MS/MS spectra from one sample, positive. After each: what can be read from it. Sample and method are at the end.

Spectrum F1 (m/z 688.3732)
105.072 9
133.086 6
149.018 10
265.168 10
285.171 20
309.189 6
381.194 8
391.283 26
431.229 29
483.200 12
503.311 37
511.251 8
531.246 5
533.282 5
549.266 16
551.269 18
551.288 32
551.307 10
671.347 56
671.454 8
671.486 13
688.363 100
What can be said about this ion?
Neutral losses: NH3 to 671.347. Fragments with one fitting formula: 133.086 C6H13O3+. tR 3.7 min.

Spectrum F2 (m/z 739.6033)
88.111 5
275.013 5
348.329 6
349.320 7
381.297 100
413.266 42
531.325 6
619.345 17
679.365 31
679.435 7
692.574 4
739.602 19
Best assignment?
Ion formula probably C42H84NaO8+. This scan alone may not settle the call. (p = 0.83). tR 3.7 min.
Annotated peaks: 739.602 precursor; 381.297 C21H42NaO4+

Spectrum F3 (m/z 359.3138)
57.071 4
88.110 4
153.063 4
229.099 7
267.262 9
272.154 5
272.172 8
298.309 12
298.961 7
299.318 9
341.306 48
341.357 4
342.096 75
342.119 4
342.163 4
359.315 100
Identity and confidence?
Ion formula C21H43O4+; adduct and structure open. This scan alone may not settle the call. tR 3.7 min.

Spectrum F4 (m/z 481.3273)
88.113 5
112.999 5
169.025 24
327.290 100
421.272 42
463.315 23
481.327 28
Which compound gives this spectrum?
Candidate ion formulas, none certain: C26H45N2O6+, score 0.85. If right, neutral C26H44N2O6, [M+H]+. Assuming C26H45N2O6+: fragments: 463.315 C26H43N2O5+, 327.290 C20H39O3+, 169.025 C6H5N2O4+, 112.999 C3HN2O3+. tR 3.7 min.

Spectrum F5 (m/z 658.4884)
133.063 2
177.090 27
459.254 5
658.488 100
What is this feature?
Unknown. tR 3.7 min.

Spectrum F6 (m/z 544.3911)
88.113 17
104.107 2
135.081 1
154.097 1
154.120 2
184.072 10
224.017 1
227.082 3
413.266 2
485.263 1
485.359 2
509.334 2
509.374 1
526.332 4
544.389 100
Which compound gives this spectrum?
Fragments with one fitting formula: 154.097 C7H12N3O+, 104.107 C5H14NO+, 88.113 C5H14N+. tR 3.8 min.

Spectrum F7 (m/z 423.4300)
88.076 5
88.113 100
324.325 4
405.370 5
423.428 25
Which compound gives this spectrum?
Ion formula probably C27H55N2O+. (p = 0.73). tR 3.8 min.
Annotated peaks: 423.428 precursor; 324.325 C21H42NO+; 88.113 C5H14N+; 88.076 C4H10NO+

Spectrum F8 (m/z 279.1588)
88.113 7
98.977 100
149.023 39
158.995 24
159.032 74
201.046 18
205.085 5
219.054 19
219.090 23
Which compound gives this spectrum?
Reads as calcium adduct ion (CaC10H27N2O4+). (p = 0.73). tR 3.8 min.

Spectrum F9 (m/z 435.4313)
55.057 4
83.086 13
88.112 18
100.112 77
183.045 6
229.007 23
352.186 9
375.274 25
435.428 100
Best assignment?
Ion formula probably C28H55N2O+. This scan alone may not settle the call. (p = 0.71). tR 3.9 min.
Annotated peaks: 435.428 precursor; 100.112 C6H14N+; 88.112 C5H14N+; 83.086 C6H11+

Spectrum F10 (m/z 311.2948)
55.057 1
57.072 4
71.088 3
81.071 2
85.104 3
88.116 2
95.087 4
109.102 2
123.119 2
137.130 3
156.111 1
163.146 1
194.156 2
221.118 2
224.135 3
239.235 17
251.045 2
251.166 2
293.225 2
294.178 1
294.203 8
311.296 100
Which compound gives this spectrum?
Ion formula probably C20H39O2+. tR 3.9 min.

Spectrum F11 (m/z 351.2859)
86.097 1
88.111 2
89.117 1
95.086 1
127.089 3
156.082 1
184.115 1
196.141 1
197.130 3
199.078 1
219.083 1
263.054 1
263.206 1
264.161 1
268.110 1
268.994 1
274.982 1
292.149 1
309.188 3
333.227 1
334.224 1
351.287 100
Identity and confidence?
Fragments with one fitting formula: 95.086 C7H11+, 88.111 C5H14N+, 86.097 C5H12N+. tR 3.9 min.

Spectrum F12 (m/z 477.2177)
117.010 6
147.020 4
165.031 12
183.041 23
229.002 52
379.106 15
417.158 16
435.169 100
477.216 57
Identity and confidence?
Ion formula probably C22H39O7P2+. (p = 0.74). tR 3.9 min.
Annotated peaks: 477.216 precursor; 435.169 C19H33O7P2+; 417.158 C19H31O6P2+; 379.106 C15H25O7P2+; 229.002 C5H11O6P2+; 165.031 C5H10O4P+; 147.020 C5H8O3P+

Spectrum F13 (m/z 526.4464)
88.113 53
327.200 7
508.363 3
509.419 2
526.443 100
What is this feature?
Candidate ion formulas, none certain: C31H60NO5+, score 0.75. Assuming C31H60NO5+: fragment formulas: 509.419 C31H57O5+, 88.113 C5H14N+. tR 3.9 min.

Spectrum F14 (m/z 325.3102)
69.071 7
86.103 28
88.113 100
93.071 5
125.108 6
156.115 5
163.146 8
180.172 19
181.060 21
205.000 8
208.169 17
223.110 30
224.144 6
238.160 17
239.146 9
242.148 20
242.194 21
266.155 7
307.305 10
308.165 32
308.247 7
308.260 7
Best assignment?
Ion formula probably C21H41O2+. This scan alone may not settle the call. tR 4.0 min.

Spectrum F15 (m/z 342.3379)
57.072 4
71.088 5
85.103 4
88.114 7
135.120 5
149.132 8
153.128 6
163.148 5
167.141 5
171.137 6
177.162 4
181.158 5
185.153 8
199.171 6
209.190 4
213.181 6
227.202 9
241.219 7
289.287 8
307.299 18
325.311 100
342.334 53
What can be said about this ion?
Neutral losses: NH3 to 325.311. Candidate ion formulas, none certain: C21H44NO2+, score 0.55. If right, neutral C21H43NO2, [M+H]+. Assuming C21H44NO2+: fragment formulas: 325.311 C21H41O2+, 307.299 C21H39O+, 163.148 C12H19+, 153.128 C10H17O+, 149.132 C11H17+. tR 4.0 min.

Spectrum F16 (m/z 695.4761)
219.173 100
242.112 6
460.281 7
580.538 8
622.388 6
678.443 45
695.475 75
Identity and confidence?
Ion formula probably C40H63N4O6+. (p = 0.67). tR 4.0 min.
Annotated peaks: 695.475 precursor; 622.388 C36H52N3O6+; 460.281 C25H38N3O5+

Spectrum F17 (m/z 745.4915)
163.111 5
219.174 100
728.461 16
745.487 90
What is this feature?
Tentatively CC(C)(C)c1cc(Cn2c(=O)n(Cc3cc(C(C)(C)C)c(O)c(C(C)(C)C)c3)c(=O)n(Cc3cc(C(C)(C)C)c(O)c(C(C)(C)C)c3)c2=O)ccc1O (C44H61N3O6, [M+NH4]+). Class: Benzene and substituted derivatives. (p = 0.67). tR 4.2 min.
Annotated peaks: 745.487 precursor; 728.461 C44H62N3O6+; 219.174 C15H23O+
Candidates for C44H61N3O6 [M+NH4]+, with the chance of each: CC(C)(C)c1cc(Cn2c(=O)n(Cc3cc(C(C)(C)C)c(O)c(C(C)(C)C)c3)c(=O)n(Cc3cc(C(C)(C)C)c(O)c(C(C)(C)C)c3)c2=O)ccc1O (67%); other (33%)

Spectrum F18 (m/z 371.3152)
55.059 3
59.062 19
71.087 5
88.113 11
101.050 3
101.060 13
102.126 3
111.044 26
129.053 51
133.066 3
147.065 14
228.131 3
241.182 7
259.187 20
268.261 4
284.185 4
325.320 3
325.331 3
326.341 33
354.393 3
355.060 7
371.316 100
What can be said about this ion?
Ion formula C22H43O4+; adduct and structure open. This scan alone may not settle the call. tR 4.2 min.

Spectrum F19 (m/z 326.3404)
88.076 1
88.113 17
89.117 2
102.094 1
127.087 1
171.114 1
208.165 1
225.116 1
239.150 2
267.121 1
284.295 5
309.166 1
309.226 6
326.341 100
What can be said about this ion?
Likely formula C21H43NO ([M+H]+, ion C21H44NO+). This scan alone may not settle the call. (p = 0.70). tR 4.4 min.
Annotated peaks: 326.341 precursor; 284.295 C18H38NO+; 88.113 C5H14N+; 88.076 C4H10NO+

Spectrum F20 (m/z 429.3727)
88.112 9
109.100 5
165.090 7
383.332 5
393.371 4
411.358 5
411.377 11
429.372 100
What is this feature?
Ion formula probably C29H49O2+. The call may need more than this one scan. tR 4.4 min.

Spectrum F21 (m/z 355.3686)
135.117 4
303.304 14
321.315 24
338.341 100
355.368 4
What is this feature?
Ion formula probably C22H47N2O+. (p = 0.81). tR 4.4 min.
Annotated peaks: 355.368 precursor; 338.341 C22H44NO+; 135.117 C10H15+

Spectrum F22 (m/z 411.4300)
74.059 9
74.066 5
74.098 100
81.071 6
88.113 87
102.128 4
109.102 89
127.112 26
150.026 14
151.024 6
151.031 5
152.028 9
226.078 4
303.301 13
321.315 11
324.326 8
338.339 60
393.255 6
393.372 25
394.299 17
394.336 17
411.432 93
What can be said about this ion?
Ion formula probably C26H55N2O+. This scan alone may not settle the call. tR 4.5 min.

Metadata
Species: Rattus norvegicus
Treatment: untrained control
Strain: high capacity runner (HCR)
Sex: Male
Material: plasma
Method: RP LC-QTOF
Time: 14 week of age
Study: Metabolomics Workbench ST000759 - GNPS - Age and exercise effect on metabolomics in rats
